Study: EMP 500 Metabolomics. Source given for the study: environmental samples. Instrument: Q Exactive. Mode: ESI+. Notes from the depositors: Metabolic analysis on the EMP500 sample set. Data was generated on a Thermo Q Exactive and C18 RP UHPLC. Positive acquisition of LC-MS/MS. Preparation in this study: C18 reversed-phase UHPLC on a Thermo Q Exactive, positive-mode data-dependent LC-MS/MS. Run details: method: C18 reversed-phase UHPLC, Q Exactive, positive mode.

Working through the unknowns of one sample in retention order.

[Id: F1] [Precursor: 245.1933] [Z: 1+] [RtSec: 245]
55.0547 (63) [C4H7+];
57.0704 (167) [C4H9+];
62.9903 (88) [CH3OS+];
69.0702 (246) [C5H9+];
71.0858 (124) [C5H11+];
73.0109 (23) [C3H5S+];
77.0058 (120) [C2H5OS+];
81.0700 (39) [C6H9+];
83.0857 (198) [C6H11+];
85.1013 (83) [C6H13+];
87.0264 (27) [C4H7S+];
91.0212 (86) [C3H7OS+];
95.0855 (35) [C7H11+];
97.1012 (120) [C7H13+];
101.0419 (14) [C5H9S+];
105.0369 (102) [C4H9OS+];
109.1013 (26) [C8H13+];
111.1169 (70) [C8H15+];
115.0576 (16) [C6H11S+];
119.0525 (45) [C5H11OS+];
123.1169 (23) [C9H15+];
125.1326 (32) [C9H17+];
129.0733 (15) [C7H13S+];
133.0682 (36) [C6H13OS+];
147.0837 (30) [C7H15OS+];
161.0995 (16) [C8H17OS+];
175.1152 (16) [C9H19OS+];
245.1936 (999) [C14H29OS+ (precursor)]
Call: Ion C14H29OS+, likely [M+H]+ of C14H28OS; structure open.

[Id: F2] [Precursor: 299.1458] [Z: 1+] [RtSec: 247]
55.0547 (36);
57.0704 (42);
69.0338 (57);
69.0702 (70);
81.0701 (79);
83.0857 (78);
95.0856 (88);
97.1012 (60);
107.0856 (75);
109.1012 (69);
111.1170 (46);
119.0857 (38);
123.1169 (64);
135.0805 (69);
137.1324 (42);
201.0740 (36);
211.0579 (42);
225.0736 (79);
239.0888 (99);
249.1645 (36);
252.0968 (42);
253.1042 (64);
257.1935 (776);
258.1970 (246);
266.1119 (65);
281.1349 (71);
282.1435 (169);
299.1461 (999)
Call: Fragments with one fitting formula: 137.1324 C10H17+, 135.0805 C9H11O+, 123.1169 C9H15+, 111.1170 C8H15+, 109.1012 C8H13+, 107.0856 C8H11+, 97.1012 C7H13+, 95.0856 C7H11+, 83.0857 C6H11+, 81.0701 C6H9+, 69.0702 C5H9+, 69.0338 C4H5O+, 57.0704 C4H9+. No confident formula. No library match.

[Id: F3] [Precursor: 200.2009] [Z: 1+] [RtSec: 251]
55.0548 (91) [C4H7+];
57.0704 (155) [C4H9+];
69.0702 (299) [C5H9+];
71.0858 (92) [C5H11+];
74.0967 (125) [C4H12N+];
76.9282 (452);
77.0057 (109);
81.0701 (135) [C6H9+];
83.0857 (259) [C6H11+];
88.0757 (129) [C4H10NO+];
95.0856 (322) [C7H11+];
97.1013 (216) [C7H13+];
102.0913 (108) [C5H12NO+];
107.0857 (117) [C8H11+];
109.1014 (184) [C8H13+];
111.0805 (157);
117.9542 (147);
121.1012 (98);
125.0958 (89);
128.9508 (191);
135.9459 (70);
135.9651 (260);
145.1009 (70);
146.9613 (113);
153.9757 (156);
163.1483 (143);
181.1590 (110);
200.2010 (999) [C12H26NO+ (precursor)]
Call: Tentative composition C12H26NO+.
Structure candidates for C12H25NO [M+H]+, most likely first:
- Dodecanamide, CCCCCCCCCCCC(N)=O 0.23
- none of these 0.77

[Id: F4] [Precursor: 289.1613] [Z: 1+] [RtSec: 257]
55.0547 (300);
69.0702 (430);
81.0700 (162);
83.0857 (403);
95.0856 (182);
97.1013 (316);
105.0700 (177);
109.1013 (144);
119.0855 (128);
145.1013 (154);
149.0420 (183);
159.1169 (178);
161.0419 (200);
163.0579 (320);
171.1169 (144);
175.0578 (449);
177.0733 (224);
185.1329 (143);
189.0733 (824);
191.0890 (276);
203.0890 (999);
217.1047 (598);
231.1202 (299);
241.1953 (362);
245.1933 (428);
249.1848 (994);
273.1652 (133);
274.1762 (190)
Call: Fragments with one fitting formula: 171.1169 C13H15+, 159.1169 C12H15+, 145.1013 C11H13+, 119.0855 C9H11+, 109.1013 C8H13+, 105.0700 C8H9+, 97.1013 C7H13+, 95.0856 C7H11+, 83.0857 C6H11+, 81.0700 C6H9+, 69.0702 C5H9+, 55.0547 C4H7+. No confident formula. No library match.

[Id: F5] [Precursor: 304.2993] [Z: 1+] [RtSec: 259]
58.0656 (189) [C3H8N+];
91.0543 (538) [C7H7+];
92.0576 (18);
105.0699 (13);
212.2374 (274) [C14H30N+];
213.2408 (16);
304.2994 (999) [C21H38N+ (precursor)]
Call: Tentatively Benzododecinium, CCCCCCCCCCCC[N+](C)(C)Cc1ccccc1 or a related isomer (C21H38N, [M]+).
Structure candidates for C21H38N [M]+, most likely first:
- Benzododecinium, CCCCCCCCCCCC[N+](C)(C)Cc1ccccc1 0.70
- none of these 0.30

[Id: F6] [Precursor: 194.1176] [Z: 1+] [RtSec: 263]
57.0704 (51) [C4H9+];
58.0656 (188) [C3H8N+];
81.0700 (26) [C6H9+];
95.0491 (28) [C6H7O+];
95.0855 (34) [C7H11+];
107.0490 (22);
109.1009 (18);
123.1170 (15);
130.0168 (42);
135.0441 (555) [C8H7O2+];
135.1168 (18);
136.0476 (19);
137.0601 (17);
167.0704 (17);
180.0911 (29);
194.1176 (999) [C11H16NO2+ (precursor)]
Call: Ion C11H16NO2+, likely [M]+ of C11H16NO2; structure open.
Structure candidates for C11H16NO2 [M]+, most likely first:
- (4-carboxyphenyl)methyl-trimethylazanium, C[N+](C)(C)Cc1ccc(C(=O)O)cc1 0.57
- (3-carboxyphenyl)methyl-trimethylazanium, C[N+](C)(C)Cc1cccc(C(=O)O)c1 0.06
- none of these 0.37

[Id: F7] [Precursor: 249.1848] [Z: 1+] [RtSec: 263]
57.0704 (239) [C4H9+ from *C(C)(C)C];
137.0598 (126) [C8H9O2+];
193.1224 (749) [C12H17O2+ from *c1cc(C(C)=O)cc(C(C)(C)C)c1O];
194.1258 (46);
249.1849 (999) [C16H25O2+ (precursor)]
Call: [M+H]+ of C16H24O2, probably 3',5'-Bis(tert-butyl)-4'-hydroxyacetophenone, CC(=O)c1cc(C(C)(C)C)c(O)c(C(C)(C)C)c1.
Structure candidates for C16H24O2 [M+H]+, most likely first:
- 3',5'-Bis(tert-butyl)-4'-hydroxyacetophenone, CC(=O)c1cc(C(C)(C)C)c(O)c(C(C)(C)C)c1 0.76
- 1-(3,5-ditert-butyl-2-hydroxyphenyl)ethanone, CC(=O)c1cc(C(C)(C)C)cc(C(C)(C)C)c1O 0.03
- 7-tert-butyl-2,2,8-trimethyl-3,4-dihydrochromen-6-ol, Cc1c2c(cc(O)c1C(C)(C)C)CCC(C)(C)O2 0.03
- none of these 0.18

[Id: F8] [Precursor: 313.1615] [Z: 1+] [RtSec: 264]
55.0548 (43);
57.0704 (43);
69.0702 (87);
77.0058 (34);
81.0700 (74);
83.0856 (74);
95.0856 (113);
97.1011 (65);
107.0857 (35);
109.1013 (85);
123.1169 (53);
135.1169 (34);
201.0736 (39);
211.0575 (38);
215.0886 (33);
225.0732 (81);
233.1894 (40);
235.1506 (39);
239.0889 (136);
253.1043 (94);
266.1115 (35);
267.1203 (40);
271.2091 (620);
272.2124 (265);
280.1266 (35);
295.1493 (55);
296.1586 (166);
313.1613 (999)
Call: Fragments with one fitting formula: 135.1169 C10H15+, 123.1169 C9H15+, 109.1013 C8H13+, 107.0857 C8H11+, 97.1011 C7H13+, 95.0856 C7H11+, 83.0856 C6H11+, 81.0700 C6H9+, 69.0702 C5H9+, 57.0704 C4H9+, 55.0548 C4H7+. No confident formula. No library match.

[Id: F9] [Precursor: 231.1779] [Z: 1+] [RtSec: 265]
55.0547 (73) [C4H7+];
56.9653 (75);
57.0704 (133) [C4H9+];
62.9903 (73) [CH3OS+];
67.0546 (38) [C5H7+];
69.0702 (246) [C5H9+];
71.0858 (64) [C5H11+];
77.0058 (133) [C2H5OS+];
81.0701 (70) [C6H9+];
83.0857 (151) [C6H11+];
85.1013 (48) [C6H13+];
87.0264 (31) [C4H7S+];
91.0212 (34) [C3H7OS+];
95.0856 (66) [C7H11+];
97.1013 (137) [C7H13+];
97.9914 (36);
101.0422 (31) [C5H9S+];
105.0374 (35) [C4H9OS+];
109.1012 (62) [C8H13+];
111.1170 (62) [C8H15+];
115.0578 (33) [C6H11S+];
116.0020 (23);
123.1169 (37) [C9H15+];
133.0681 (25) [C6H13OS+];
157.1029 (20);
176.0963 (34);
185.1035 (41);
231.1776 (999) [C13H27OS+ (precursor)]
Call: Ion C13H27OS+, likely [M+H]+ of C13H26OS; structure open.
Structure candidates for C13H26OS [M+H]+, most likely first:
- 1-sulfinyltridecane, CCCCCCCCCCCCC=S=O 0.10
- none of these 0.90

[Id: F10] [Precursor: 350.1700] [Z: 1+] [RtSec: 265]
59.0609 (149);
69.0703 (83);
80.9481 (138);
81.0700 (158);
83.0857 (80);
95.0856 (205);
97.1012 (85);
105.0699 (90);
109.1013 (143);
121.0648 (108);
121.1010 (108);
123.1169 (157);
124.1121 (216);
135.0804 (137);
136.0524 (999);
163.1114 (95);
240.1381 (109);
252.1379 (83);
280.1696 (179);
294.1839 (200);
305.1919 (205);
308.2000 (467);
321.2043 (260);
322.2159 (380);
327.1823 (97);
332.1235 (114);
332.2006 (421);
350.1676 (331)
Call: Fragments with one fitting formula: 163.1114 C11H15O+, 135.0804 C9H11O+, 124.1121 C8H14N+, 123.1169 C9H15+, 121.1010 C9H13+, 121.0648 C8H9O+, 109.1013 C8H13+, 105.0699 C8H9+, 97.1012 C7H13+, 95.0856 C7H11+, 83.0857 C6H11+, 81.0700 C6H9+, 69.0703 C5H9+, 59.0609 C2H7N2+. No confident formula. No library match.

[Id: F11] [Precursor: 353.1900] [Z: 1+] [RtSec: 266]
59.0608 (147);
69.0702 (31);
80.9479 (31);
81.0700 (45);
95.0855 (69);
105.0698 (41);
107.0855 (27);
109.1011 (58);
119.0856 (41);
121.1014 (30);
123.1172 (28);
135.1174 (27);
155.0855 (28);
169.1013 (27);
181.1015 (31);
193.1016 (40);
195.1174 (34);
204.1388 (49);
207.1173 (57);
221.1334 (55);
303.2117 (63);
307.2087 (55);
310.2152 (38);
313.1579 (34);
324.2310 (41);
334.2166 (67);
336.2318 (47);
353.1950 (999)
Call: Fragments with one fitting formula: 169.1013 C13H13+, 155.0855 C12H11+, 135.1174 C10H15+, 123.1172 C9H15+, 121.1014 C9H13+, 119.0856 C9H11+, 109.1011 C8H13+, 107.0855 C8H11+, 105.0698 C8H9+, 95.0855 C7H11+, 81.0700 C6H9+, 69.0702 C5H9+, 59.0608 C2H7N2+. No confident formula. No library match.

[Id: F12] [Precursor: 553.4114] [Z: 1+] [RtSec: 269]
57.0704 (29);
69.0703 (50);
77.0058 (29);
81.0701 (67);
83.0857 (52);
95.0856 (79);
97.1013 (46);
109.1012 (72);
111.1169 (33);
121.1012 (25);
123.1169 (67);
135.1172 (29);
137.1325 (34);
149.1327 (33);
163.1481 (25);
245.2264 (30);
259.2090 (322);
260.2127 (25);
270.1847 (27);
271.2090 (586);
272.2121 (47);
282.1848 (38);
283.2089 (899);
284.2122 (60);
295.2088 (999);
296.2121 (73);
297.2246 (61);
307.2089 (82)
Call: Fragments with one fitting formula: 123.1169 C9H15+, 109.1012 C8H13+, 95.0856 C7H11+, 83.0857 C6H11+, 81.0701 C6H9+. No confident formula. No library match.

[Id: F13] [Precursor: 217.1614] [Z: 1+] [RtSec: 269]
55.0547 (77) [C4H7+];
56.9653 (105);
57.0704 (110) [C4H9+];
62.9904 (61) [CH3OS+];
69.0702 (203) [C5H9+];
71.0858 (76) [C5H11+];
77.0058 (111) [C2H5OS+];
81.0700 (61) [C6H9+];
83.0857 (132) [C6H11+];
85.1012 (36) [C6H13+];
91.0212 (44) [C3H7OS+];
95.0856 (92) [C7H11+];
97.1012 (112) [C7H13+];
97.9913 (52);
109.1013 (74) [C8H13+];
111.1169 (64) [C8H15+];
116.0021 (48);
119.0856 (91);
134.8868 (76);
135.0807 (98);
149.0966 (57);
152.8974 (59);
153.9371 (56);
161.0962 (42);
175.1133 (66);
177.0188 (40);
191.1030 (61);
217.1615 (999) [C12H25OS+ (precursor)]
Call: Ion C12H25OS+, likely [M+H]+ of C12H24OS; structure open.
Structure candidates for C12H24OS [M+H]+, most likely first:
- CCCCCCCCCCCC=S=O (in silico) 0.10
- none of these 0.90

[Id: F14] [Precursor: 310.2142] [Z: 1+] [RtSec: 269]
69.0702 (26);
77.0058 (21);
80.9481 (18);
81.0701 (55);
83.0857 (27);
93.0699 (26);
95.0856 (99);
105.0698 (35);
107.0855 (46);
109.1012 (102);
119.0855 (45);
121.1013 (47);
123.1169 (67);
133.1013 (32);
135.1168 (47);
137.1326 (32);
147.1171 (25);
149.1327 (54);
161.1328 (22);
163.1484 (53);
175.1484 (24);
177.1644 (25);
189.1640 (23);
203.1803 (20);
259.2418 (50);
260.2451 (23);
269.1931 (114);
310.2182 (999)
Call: Fragments with one fitting formula: 163.1484 C12H19+, 161.1328 C12H17+, 149.1327 C11H17+, 147.1171 C11H15+, 137.1326 C10H17+, 135.1168 C10H15+, 133.1013 C10H13+, 123.1169 C9H15+, 121.1013 C9H13+, 119.0855 C9H11+, 109.1012 C8H13+, 107.0855 C8H11+, 105.0698 C8H9+, 95.0856 C7H11+, 93.0699 C7H9+, 83.0857 C6H11+, 81.0701 C6H9+, 69.0702 C5H9+. No confident formula. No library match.

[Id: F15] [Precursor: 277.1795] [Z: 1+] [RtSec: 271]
57.0704 (140) [C4H9+];
179.1068 (126) [C11H15O2+];
219.1384 (24);
235.1695 (999) [C15H23O2+];
236.1729 (71);
277.1800 (802) [C17H25O3+ (precursor)]
Call: Tentatively (2,6-ditert-butyl-4-formylphenyl) acetate, CC(=O)Oc1c(C(C)(C)C)cc(C=O)cc1C(C)(C)C or a related isomer (C17H24O3, [M+H]+).
Structure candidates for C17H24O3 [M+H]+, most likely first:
- (2,6-ditert-butyl-4-formylphenyl) acetate, CC(=O)Oc1c(C(C)(C)C)cc(C=O)cc1C(C)(C)C 0.27
- (2,4-ditert-butyl-6-formylphenyl) acetate, CC(=O)Oc1c(C=O)cc(C(C)(C)C)cc1C(C)(C)C 0.05
- (3,6-ditert-butyl-2-formylphenyl) acetate, CC(=O)Oc1c(C(C)(C)C)ccc(C(C)(C)C)c1C=O 0.03
- CC(=O)OC=C1C=C(C(C)(C)C)C(=O)C(C(C)(C)C)=C1 0.03
- none of these 0.62

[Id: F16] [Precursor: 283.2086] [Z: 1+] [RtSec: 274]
55.0547 (14) [C4H7+];
57.0704 (12) [C4H9+];
62.9903 (19) [CH3OS+];
67.0546 (32) [C5H7+];
69.0702 (37) [C5H9+];
77.0058 (42) [C2H5OS+];
81.0701 (115) [C6H9+];
83.0857 (31) [C6H11+];
91.0213 (18) [C3H7OS+];
93.0699 (23) [C7H9+];
95.0855 (132) [C7H11+];
97.1012 (37) [C7H13+];
105.0370 (10) [C4H9OS+];
107.0855 (29) [C8H11+];
109.1012 (110) [C8H13+];
111.1168 (22) [C8H15+];
119.0526 (10) [C5H11OS+];
121.1012 (40) [C9H13+];
123.1168 (85) [C9H15+];
135.1169 (46) [C10H15+];
137.1325 (56) [C10H17+];
149.1326 (44) [C11H17+];
151.1482 (28) [C11H19+];
163.1482 (42) [C12H19+];
177.1639 (31) [C13H21+];
191.1796 (11) [C14H23+];
233.2264 (51) [C17H29+];
283.2090 (999) [C17H31OS+ (precursor)]
Call: Tentative composition C17H31OS+.

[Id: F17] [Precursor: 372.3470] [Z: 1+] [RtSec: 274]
55.0547 (160) [C4H7+];
57.0704 (244) [C4H9+];
59.0609 (289);
67.0546 (156) [C5H7+];
69.0702 (504) [C5H9+];
71.0859 (239) [C5H11+];
81.0701 (440) [C6H9+];
83.0857 (621) [C6H11+];
85.1013 (116) [C6H13+];
95.0856 (500) [C7H11+];
97.1013 (674) [C7H13+];
101.0711 (999);
109.1014 (289) [C8H13+];
111.1170 (339) [C8H15+];
119.0858 (94) [C9H11+];
121.1014 (154) [C9H13+];
123.1170 (214) [C9H15+];
125.1325 (123) [C9H17+];
133.1015 (103) [C10H13+];
135.1170 (151) [C10H15+];
175.1486 (103) [C13H19+];
301.2886 (142) [C22H37+];
319.2996 (232) [C22H39O+];
331.2074 (608);
332.2116 (108);
344.2017 (147);
354.3374 (121) [C22H44NO2+];
355.3219 (112) [C22H43O3+]
Call: Composition C22H46NO3+; not identified further.

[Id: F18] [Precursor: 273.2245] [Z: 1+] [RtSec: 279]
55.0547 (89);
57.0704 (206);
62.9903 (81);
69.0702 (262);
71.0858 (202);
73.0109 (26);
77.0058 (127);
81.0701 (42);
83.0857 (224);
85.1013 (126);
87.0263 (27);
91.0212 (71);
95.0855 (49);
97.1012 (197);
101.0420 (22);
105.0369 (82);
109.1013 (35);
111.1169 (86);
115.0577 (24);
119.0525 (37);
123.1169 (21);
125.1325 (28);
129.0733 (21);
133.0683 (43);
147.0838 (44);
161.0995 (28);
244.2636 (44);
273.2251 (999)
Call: Fragments with one fitting formula: 125.1325 C9H17+, 111.1169 C8H15+, 97.1012 C7H13+, 85.1013 C6H13+, 83.0857 C6H11+, 71.0858 C5H11+, 69.0702 C5H9+, 57.0704 C4H9+, 55.0547 C4H7+. Ranked ion formulas (unconfirmed): C16H33OS+, score 0.45. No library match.

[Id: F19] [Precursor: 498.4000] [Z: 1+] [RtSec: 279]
57.0704 (206) [C4H9+];
71.0859 (187) [C5H11+];
73.0651 (39);
85.1013 (187) [C6H13+];
87.0443 (37);
89.0598 (999) [C4H9O2+];
97.1012 (41) [C7H13+];
99.1167 (46) [C7H15+];
117.0910 (37);
133.0860 (541) [C6H13O3+];
155.1798 (26);
177.1122 (119) [C8H17O4+];
221.1388 (31);
243.2321 (46) [C15H31O2+];
283.1749 (28);
287.2580 (35);
327.2014 (84) [C14H31O8+];
447.3493 (55);
481.3740 (90) [C25H53O8+]
Call: Tentatively CCCCCCCCCCCOCCOCCOCCOCCOCCOCCOCCO or a related isomer (C25H52O8, [M+NH4]+).
Structure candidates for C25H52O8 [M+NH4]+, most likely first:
- CCCCCCCCCCCOCCOCCOCCOCCOCCOCCOCCO 0.54
- none of these 0.46
